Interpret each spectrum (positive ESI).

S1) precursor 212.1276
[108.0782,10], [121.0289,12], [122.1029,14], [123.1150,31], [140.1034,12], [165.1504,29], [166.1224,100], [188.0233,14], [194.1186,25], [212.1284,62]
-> Precursor loses CH2O2 to 166.1224. Low-mass fragments fit 166.1224 C10H16NO+. Formula: undetermined. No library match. Eluted at 2.7 min.

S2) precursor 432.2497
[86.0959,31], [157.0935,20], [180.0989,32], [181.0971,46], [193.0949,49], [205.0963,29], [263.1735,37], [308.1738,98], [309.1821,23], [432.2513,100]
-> Low-mass fragments fit 86.0959 C5H12N+. Possible markers: 86.0959 (leucine or isoleucine immonium). Formula: undetermined. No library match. Eluted at 2.8 min.

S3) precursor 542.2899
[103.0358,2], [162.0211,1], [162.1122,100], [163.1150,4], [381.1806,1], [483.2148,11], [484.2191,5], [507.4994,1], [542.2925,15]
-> Precursor loses C3H9N to 483.2148. Low-mass fragments fit 162.1122 C7H16NO3+. Formula: undetermined. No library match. Eluted at 3.4 min.

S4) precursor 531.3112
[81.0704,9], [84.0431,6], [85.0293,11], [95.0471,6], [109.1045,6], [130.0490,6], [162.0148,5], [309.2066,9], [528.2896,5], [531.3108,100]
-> Low-mass fragments fit 130.0490 C5H8NO3+, 84.0431 C4H6NO+. Possible markers: 84.0431 (glutamate or glutamine fragment). Formula: undetermined. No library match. Eluted at 3.5 min.

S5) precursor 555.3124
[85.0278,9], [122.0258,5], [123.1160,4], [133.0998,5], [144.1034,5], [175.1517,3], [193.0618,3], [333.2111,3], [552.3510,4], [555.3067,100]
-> Low-mass fragments fit 133.0998 C10H13+, 123.1160 C9H15+, 85.0278 C4H5O2+. Formula: undetermined. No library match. Eluted at 3.5 min.

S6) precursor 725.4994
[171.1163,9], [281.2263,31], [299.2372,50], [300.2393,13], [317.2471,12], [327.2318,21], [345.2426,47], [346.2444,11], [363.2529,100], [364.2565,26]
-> Best ion formula, uncertain: C44H69O8+. Another ion of the same compound would help confirm this. Eluted at 3.5 min.

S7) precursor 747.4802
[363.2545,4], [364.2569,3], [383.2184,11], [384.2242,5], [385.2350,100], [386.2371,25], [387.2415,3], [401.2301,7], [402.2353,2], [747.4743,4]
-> Best ion formula, uncertain: C44H68NaO8+. Eluted at 3.5 min.
Annotated peaks: m/z 385.2350 C24H33O4+; m/z 401.2301 C24H33O5+; m/z 747.4743 C44H68NaO8+ precursor

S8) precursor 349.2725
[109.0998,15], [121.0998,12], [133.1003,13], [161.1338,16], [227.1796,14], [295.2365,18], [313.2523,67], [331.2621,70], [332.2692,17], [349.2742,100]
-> Formula candidates: C22H37O3+ 0.90. Assuming C22H37O3+: fragments: 331.2621 C22H35O2+, 313.2523 C22H33O+, 133.1003 C10H13+, 121.0998 C9H13+, 109.0998 C8H13+. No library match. Eluted at 3.6 min.

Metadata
Sample origin: Homo sapiens
Mass spectrometer: maXis
Sample: extract: methanol-water (1:1); clinical group: healthy; method: reverse phase C18, ESI positive, maXis II; material: feces
Project: twin study
Tags: fecal, NAFLD, twins
Accession: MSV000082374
